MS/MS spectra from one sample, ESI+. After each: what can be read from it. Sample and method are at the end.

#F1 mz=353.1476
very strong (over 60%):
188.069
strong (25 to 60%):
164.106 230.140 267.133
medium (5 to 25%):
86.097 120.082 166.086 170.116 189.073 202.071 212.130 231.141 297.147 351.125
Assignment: Tentatively Phenylalanine, NC(Cc1ccccc1)C(=O)O (C9H11NO2, [2M+Na]+). Another ion of the same compound would help confirm this. Elutes at 0.8 min.
Peaks:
86.097: C5H12N+
120.082: C8H10N+
164.106: C10H14NO+ (C8H8NNaO3 lost)
166.086: C9H12NO2+ (C9H10NNaO2 lost)
188.069: C9H11NNaO2+ (C9H11NO2 lost)
202.071: C9H11N2NaO2+•
230.140: C12H19N2NaO+•
297.147: C17H22NaO3+ (CN2O lost)

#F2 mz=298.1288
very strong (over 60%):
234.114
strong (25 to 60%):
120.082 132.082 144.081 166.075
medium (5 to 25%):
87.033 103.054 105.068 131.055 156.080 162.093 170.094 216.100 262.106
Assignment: Ion formula probably C14H20NO6+. The call may need more than this one scan. Elutes at 0.9 min.

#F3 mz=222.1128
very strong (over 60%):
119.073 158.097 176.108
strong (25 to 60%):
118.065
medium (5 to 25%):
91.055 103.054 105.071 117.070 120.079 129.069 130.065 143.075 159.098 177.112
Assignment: Tentatively 2-(2-oxopropylamino)-3-phenylpropanoic acid, CC(=O)CNC(Cc1ccccc1)C(=O)O (C12H15NO3, [M+H]+). Elutes at 1.2 min.
Peaks:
91.055: C7H7+ (C5H9NO3 lost)
103.054: C8H7+ (C4H9NO3 lost)
105.071: C8H9+ (C4H7NO3 lost)
117.070: C9H9+ (C3H7NO3 lost)
118.065: C8H8N+ (C4H8O3 lost)
119.073: C8H9N+•
129.069: C10H9+ (C2H7NO3 lost)
130.065: C9H8N+ (C3H8O3 lost)
158.097: C11H12N+ (CH2O2 + H2O lost)
Structure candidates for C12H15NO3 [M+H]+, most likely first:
2-(2-oxopropylamino)-3-phenylpropanoic acid, CC(=O)CNC(Cc1ccccc1)C(=O)O, p=62%
none of these, p=38%

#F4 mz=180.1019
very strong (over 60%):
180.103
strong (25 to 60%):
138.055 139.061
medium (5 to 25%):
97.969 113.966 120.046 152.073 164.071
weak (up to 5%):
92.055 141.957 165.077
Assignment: Ion formula probably C10H14NO2+. The call may need more than this one scan. Elutes at 1.6 min.
Peaks:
138.055: C7H8NO2+ (C3H6 lost)
164.071: C9H10NO2+ (CH4 lost)
180.103: precursor

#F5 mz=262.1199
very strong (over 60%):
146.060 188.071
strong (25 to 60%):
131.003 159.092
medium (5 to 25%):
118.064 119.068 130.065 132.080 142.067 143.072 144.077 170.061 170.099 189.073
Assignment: [M+H]+ of C13H15N3O3; a weak lead is Glycyl-tryptophan, NCC(=O)NC(Cc1c[nH]c2ccccc12)C(=O)O or something close to it. Elutes at 2.9 min.
Peaks:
130.065: C9H8N+ (C4H8N2O3 lost)
132.080: C9H10N+ (C4H6N2O3 lost)
144.077: C5H10N3O2+ (C8H6O lost)
146.060: C9H8NO+ (C4H8N2O2 lost)
159.092: C10H11N2+ (C3H5NO3 lost)
188.071: C11H10NO2+ (C2H6N2O lost)
Structure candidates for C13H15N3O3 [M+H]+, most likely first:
Glycyl-tryptophan, NCC(=O)NC(Cc1c[nH]c2ccccc12)C(=O)O, p=69%
none of these, p=31%

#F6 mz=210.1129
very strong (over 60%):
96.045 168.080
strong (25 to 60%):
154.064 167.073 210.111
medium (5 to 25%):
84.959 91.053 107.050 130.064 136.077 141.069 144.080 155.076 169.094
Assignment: Ion formula probably C11H16NO3+. Another ion of the same compound would help confirm this. Elutes at 3.0 min.

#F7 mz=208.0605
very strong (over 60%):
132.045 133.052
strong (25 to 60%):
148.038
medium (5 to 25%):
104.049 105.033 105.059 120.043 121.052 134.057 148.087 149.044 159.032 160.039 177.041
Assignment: Ion formula probably C10H10NO4+. Possibly formed in the source. Elutes at 3.2 min.
Peaks:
104.049: C7H6N+ (C3H4O4 lost)
105.033: C7H5O+ (C3H5NO3 lost)
121.052: C7H7NO+•
132.045: C8H6NO+ (C2H4O3 lost)
133.052: C8H7NO+•
159.032: C9H5NO2+•
160.039: C9H6NO2+ (CH4O2 lost)

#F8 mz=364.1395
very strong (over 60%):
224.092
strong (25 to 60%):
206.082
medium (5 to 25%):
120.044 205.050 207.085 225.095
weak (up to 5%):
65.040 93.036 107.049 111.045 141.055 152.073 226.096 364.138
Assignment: Ion formula probably C18H22NO7+. Elutes at 3.5 min.
Peaks:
120.044: C7H6NO+
205.050: C11H9O4+ (C7H13NO3 lost)
206.082: C11H12NO3+ (C7H10O4 lost)
224.092: C11H14NO4+ (C7H8O3 lost)
364.138: precursor

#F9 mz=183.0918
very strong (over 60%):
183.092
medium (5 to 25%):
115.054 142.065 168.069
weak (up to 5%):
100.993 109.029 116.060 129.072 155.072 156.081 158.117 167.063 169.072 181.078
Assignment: Tentatively Harman, Cc1nccc2c1[nH]c1ccccc12 (C12H10N2, [M+H]+). The call may need more than this one scan. Elutes at 3.7 min.
Peaks:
115.054: C9H7+ (C3H4N2 lost)
142.065: C10H8N+ (C2H3N lost)
156.081: C11H10N+ (HCN lost)
168.069: C11H8N2+•
183.092: precursor
Structure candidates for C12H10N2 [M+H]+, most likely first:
Harman, Cc1nccc2c1[nH]c1ccccc12, p=64%
none of these, p=36%

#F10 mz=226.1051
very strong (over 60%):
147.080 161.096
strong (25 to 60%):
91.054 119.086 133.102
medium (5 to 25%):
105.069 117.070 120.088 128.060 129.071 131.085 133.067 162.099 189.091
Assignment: Composition C9H17NNaO4+; not identified further. Another ion of the same compound would help confirm this. Much of the strong signal is not assigned to this ion. Elutes at 3.8 min.

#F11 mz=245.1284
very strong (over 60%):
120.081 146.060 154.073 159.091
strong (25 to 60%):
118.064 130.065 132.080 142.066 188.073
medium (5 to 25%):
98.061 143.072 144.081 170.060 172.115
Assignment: Likely cyclo(L-Phe-D-Pro), O=C1NC(Cc2ccccc2)C(=O)N2CCCC12 or a close isomer (C14H16N2O2, [M+H]+). Likely class: Carboxylic acids and derivatives. Elutes at 4.0 min.
Peaks:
98.061: C5H8NO+ (C9H9NO lost)
118.064: C8H8N+ (C6H9NO2 lost)
120.081: C8H10N+ (C6H7NO2 lost)
130.065: C9H8N+ (C5H9NO2 lost)
132.080: C9H10N+ (C5H7NO2 lost)
142.066: C10H8N+ (C4H9NO2 lost)
144.081: C10H10N+ (C4H7NO2 lost)
146.060: C9H8NO+ (C5H9NO lost)
154.073: C7H10N2O2+•
159.091: C10H11N2+ (C4H6O2 lost)
170.060: C11H8NO+ (C3H9NO lost)
Structure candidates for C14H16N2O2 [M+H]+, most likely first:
cyclo(L-Phe-D-Pro), O=C1NC(Cc2ccccc2)C(=O)N2CCCC12, p=83%
3-benzyl-6-propan-2-ylidenepiperazine-2,5-dione, CC(C)=C1NC(=O)C(Cc2ccccc2)NC1=O, p=3%
none of these, p=14%

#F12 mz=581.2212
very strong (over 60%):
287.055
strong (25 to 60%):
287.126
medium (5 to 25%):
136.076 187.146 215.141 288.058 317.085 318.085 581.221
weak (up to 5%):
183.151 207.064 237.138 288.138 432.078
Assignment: Ion formula probably C26H38NaO13+. Elutes at 4.0 min.
Peaks:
207.064: C9H12NaO4+
215.141: C13H20NaO+
287.055: C15H11O6+
287.126: C15H20NaO4+
317.085: C11H18NaO9+
581.221: precursor

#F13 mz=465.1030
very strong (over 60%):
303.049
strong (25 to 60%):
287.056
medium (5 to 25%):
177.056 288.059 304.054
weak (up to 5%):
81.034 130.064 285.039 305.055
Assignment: Composition C21H21O12+; not identified further. This scan alone may not settle the call. Elutes at 4.0 min.

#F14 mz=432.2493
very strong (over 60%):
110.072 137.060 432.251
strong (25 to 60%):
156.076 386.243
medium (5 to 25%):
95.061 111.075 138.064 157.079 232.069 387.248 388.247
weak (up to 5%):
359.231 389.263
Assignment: Ion C23H34N3O5+, likely [M+H]+ of C23H33N3O5; structure open. Elutes at 4.3 min.
Peaks:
95.061: C5H7N2+
110.072: C5H8N3+
137.060: C8H9O2+
156.076: C6H10N3O2+
432.251: precursor
Structure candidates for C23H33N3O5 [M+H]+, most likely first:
COc1cc(CCCCCCCCCC(=O)NC(Cc2cnc[nH]2)C(=O)O)ccc1O (in silico), p=6%
O=C(CCCCCCCCCCc1ccc(O)c(O)c1)NC(Cc1cnc[nH]1)C(=O)O (in silico), p=3%
CCCCCC(CC(=O)CCc1ccc(O)c(OC)c1)n1cnc(CC(N)C(=O)O)c1 (in silico), p=3%
none of these, p=88%

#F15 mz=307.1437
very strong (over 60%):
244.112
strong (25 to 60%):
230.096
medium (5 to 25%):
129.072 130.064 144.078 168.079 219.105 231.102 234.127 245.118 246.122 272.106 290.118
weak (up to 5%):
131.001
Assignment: Ranked ion formulas (unconfirmed): C11H23N4O4S+ (53% of fragment height). Neutral losses: NH3 to 290.118, H2O + NH3 to 272.106. Elutes at 4.4 min.

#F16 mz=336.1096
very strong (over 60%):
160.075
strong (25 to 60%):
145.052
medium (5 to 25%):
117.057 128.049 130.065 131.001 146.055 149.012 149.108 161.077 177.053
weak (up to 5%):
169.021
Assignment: [M+H]+ of C16H17NO7; a weak lead is COn1cc(CC2(O)C(=O)OC3C(O)COC32O)c2ccccc21 or something close to it. Elutes at 4.5 min.
Peaks:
117.057: C8H7N+•
128.049: C9H6N+
130.065: C9H8N+
145.052: C9H7NO+•
160.075: C10H10NO+ (C6H8O6 lost)
Structure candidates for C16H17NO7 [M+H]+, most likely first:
COn1cc(CC2(O)C(=O)OC3C(O)COC32O)c2ccccc21, p=52%
none of these, p=48%

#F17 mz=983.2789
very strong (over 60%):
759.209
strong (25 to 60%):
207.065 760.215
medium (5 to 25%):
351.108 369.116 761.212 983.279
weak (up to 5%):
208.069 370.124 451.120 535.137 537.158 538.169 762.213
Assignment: Ion C45H52NaO23+, likely [M+Na]+ of C45H52O23; structure open. Elutes at 4.7 min.

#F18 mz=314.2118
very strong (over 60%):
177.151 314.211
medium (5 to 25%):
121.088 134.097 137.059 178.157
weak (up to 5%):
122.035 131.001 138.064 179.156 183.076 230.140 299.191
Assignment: Ranked ion formulas (unconfirmed): C20H28NO2+ (40% of fragment height). If right, neutral C20H27NO2, [M+H]+. Under C20H28NO2+: assigned ions: 137.059 C8H9O2+, 134.097 C9H12N+. Elutes at 4.9 min.

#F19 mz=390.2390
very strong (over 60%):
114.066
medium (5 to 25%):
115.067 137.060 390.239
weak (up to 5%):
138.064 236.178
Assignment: Ion formula probably C21H32N3O4+. Another ion of the same compound would help confirm this. Elutes at 5.1 min.
Peaks:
114.066: C4H8N3O+
137.060: C8H9O2+
390.239: precursor

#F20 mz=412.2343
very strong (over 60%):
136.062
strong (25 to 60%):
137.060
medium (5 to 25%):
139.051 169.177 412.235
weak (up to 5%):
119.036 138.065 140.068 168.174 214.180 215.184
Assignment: Tentatively CCCCCC(CC(=O)CCc1ccc(O)c(OC)c1)n1cnc2c(N)ncnc21 (C22H29N5O3, [M+H]+). Elutes at 5.2 min.
Peaks:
136.062: C5H6N5+
137.060: C8H9O2+
139.051: C6H7N2O2+
168.174: C11H22N+
214.180: C12H24NO2+ (C10H6N4O lost)
412.235: precursor
Structure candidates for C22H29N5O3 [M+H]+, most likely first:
CCCCCC(CC(=O)CCc1ccc(O)c(OC)c1)n1cnc2c(N)ncnc21, p=64%
none of these, p=36%

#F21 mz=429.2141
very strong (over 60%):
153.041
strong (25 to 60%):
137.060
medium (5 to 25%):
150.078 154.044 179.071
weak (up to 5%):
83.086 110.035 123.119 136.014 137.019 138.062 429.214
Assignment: Ranked ion formulas (unconfirmed): C22H29N4O5+ (77% of fragment height). Small ions: 150.078 C6H8N5+, 137.060 C8H9O2+. Elutes at 5.3 min.

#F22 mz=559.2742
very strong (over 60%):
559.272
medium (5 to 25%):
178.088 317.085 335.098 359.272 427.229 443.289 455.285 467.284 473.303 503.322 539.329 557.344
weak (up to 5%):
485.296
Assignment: Ion formula probably C25H44NaO12+. This scan alone may not settle the call. Elutes at 5.3 min.

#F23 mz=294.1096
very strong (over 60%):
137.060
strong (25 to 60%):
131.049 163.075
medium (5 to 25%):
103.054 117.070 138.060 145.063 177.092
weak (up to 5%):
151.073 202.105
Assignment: [M+Na]+ of C16H17NO3, probably Piperyline, O=C(C=CC=Cc1ccc2c(c1)OCO2)N1CCCC1. Another ion of the same compound would help confirm this. Elutes at 5.8 min.
Peaks:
103.054: C8H7+ (C8H10NNaO3 lost)
117.070: C9H9+ (C7H8NNaO3 lost)
131.049: C9H7O+ (C7H10NNaO2 lost)
137.060: C8H9O2+ (C8H8NNaO lost)
145.063: C8H10NaO+ (C8H7NO2 lost)
163.075: C10H11O2+ (C6H6NNaO lost)
177.092: C11H13O2+ (C5H4NNaO lost)

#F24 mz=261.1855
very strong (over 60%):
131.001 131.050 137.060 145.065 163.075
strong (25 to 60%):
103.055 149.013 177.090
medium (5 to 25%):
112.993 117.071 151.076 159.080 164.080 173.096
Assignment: Tentatively Paradol, CCCCCCCC(=O)CCc1ccc(O)c(OC)c1 (C17H26O3, [M+H-H2O]+). Elutes at 5.8 min.
Peaks:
103.055: C8H7+ (C9H18O2 lost)
117.071: C9H9+ (C8H16O2 lost)
131.050: C9H7O+ (C8H18O lost)
137.060: C8H9O2+ (C9H16 lost)
145.065: C10H9O+ (C7H16O lost)
151.076: C9H11O2+ (C8H14 lost)
159.080: C11H11O+ (C6H14O lost)
163.075: C10H11O2+ (C7H14 lost)
173.096: C12H13O+ (C5H12O lost)
Structure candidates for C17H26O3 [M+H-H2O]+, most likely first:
Paradol, CCCCCCCC(=O)CCc1ccc(O)c(OC)c1, p=63%
none of these, p=37%

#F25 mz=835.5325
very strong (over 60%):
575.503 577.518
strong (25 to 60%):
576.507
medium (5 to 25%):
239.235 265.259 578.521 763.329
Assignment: Tentatively the lipid PI 34:2 (C43H79O13P, [M+H]+). Elutes at 6.0 min.
Peaks:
575.503: C37H67O4+
577.518: C37H69O4+

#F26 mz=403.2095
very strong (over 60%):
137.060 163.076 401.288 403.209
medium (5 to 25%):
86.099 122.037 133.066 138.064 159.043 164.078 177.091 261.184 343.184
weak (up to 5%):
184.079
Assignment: Likely Diacetoxy-6-gingerdiol, CCCCCC(CC(CCc1ccc(O)c(OC)c1)OC(C)=O)OC(C)=O or a close isomer (C21H32O6, [M+Na]+). Elutes at 7.2 min.
Peaks:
133.066: C9H9O+
137.060: C8H9O2+
163.076: C10H11O2+
177.091: C11H13O2+
261.184: C15H26NaO2+ (C6H6O4 lost)
Structure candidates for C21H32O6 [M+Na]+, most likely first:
Diacetoxy-6-gingerdiol, CCCCCC(CC(CCc1ccc(O)c(OC)c1)OC(C)=O)OC(C)=O, p=74%
none of these, p=26%

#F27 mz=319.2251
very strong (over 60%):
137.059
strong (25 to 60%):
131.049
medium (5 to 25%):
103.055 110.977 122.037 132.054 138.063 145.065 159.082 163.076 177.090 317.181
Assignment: Ion C20H31O3+, likely [M+H]+ of C20H30O3; structure open. Elutes at 7.2 min.
Peaks:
103.055: C8H7+
122.037: C7H6O2+•
131.049: C9H7O+ (C11H24O2 lost)
137.059: C8H9O2+ (C12H22O lost)
145.065: C10H9O+ (C10H22O2 lost)
159.082: C11H11O+ (C9H20O2 lost)
163.076: C10H11O2+ (C10H20O lost)
177.090: C11H13O2+ (C9H18O lost)
Structure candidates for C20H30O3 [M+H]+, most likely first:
1-(4-hydroxy-3-methoxyphenyl)-11-methyldodec-9-en-3-one, COc1cc(CCC(=O)CCCCCC=CC(C)C)ccc1O, p=12%
1-(4-hydroxy-3-methoxyphenyl)-11-methyldodec-8-en-3-one, COc1cc(CCC(=O)CCCCC=CCC(C)C)ccc1O, p=6%
1-(4-hydroxy-3-methoxyphenyl)-10-methyldodec-8-en-3-one, CCC(C)C=CCCCCC(=O)CCc1ccc(O)c(OC)c1, p=6%
none of these, p=76%

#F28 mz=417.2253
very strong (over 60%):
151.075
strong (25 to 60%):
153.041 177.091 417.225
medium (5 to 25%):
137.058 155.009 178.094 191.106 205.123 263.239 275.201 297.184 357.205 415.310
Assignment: Likely CCCCCC(CC(CCc1ccc(OC)c(OC)c1)OC(C)=O)OC(C)=O or a close isomer (C22H34O6, [M+Na]+). Likely class: Fatty Acyls. Elutes at 7.6 min.
Peaks:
137.058: C6H10NaO2+
151.075: C9H11O2+
177.091: C11H13O2+
191.106: C12H15O2+
205.123: C13H17O2+
275.201: C18H27O2+ (C4H7NaO4 lost)
297.184: C18H26NaO2+ (C4H8O4 lost)
357.205: C20H30NaO4+ (C2H4O2 lost)
417.225: precursor
Structure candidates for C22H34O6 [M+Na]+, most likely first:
CCCCCC(CC(CCc1ccc(OC)c(OC)c1)OC(C)=O)OC(C)=O, p=71%
none of these, p=29%

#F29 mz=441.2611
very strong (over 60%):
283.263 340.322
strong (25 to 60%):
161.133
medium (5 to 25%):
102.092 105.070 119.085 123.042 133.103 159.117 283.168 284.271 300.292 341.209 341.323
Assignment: Ion C25H38NaO5+, likely [M+Na]+ of C25H38O5; structure open. This scan alone may not settle the call. Elutes at 7.9 min.
Peaks:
105.070: C8H9+
119.085: C9H11+
123.042: C5H8NaO2+
159.117: C12H15+
161.133: C12H17+
283.263: C18H35O2+ (C7H3NaO3 lost)
341.209: C20H30NaO3+ (C5H8O2 lost)
Structure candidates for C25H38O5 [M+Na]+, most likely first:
CC=C(C)C(=O)OC1C=C(C)CCC=C(C)CC(OC(=O)C(C)=CC)C1C(C)(C)O, p=15%
C=C(C)C1CC2(C)C(C)CC(OC(=O)C(C)=CC)CC2C(OC(=O)C(C)=CC)C1O, p=7%
none of these, p=78%

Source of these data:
Source given for the study: food metagenome
Mass spectrometer: maXis
Preparation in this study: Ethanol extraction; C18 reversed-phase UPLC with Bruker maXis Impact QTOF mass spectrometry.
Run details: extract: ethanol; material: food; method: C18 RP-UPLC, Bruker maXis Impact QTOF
Dataset: ONR - Human Diet - QTOF
